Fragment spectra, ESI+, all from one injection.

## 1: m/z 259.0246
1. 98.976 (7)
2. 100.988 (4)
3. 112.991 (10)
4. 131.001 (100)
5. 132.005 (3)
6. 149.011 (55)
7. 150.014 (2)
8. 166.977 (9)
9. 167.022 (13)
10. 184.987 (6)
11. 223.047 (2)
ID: Likely metal adduct ion. Retention 359 s.

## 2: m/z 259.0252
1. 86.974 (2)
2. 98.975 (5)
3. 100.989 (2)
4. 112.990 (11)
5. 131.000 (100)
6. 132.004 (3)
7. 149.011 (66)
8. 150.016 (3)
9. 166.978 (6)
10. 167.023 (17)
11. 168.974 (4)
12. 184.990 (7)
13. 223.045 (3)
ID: Likely metal adduct ion. Retention 391 s.

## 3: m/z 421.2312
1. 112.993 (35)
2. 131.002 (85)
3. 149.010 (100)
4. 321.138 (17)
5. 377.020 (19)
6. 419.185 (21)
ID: Ion formula C18H39NaO7P+; adduct and structure open. A better scan would help confirm this. Some main peaks are unassigned, so the spectrum may be mixed. Retention 410 s.

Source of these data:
Instrument: maXis
Study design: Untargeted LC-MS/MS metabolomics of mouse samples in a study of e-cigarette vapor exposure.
Run type: blank
Method: C18 reversed-phase UHPLC, positive mode, maXis Impact
Data set: SEED - - E-cig
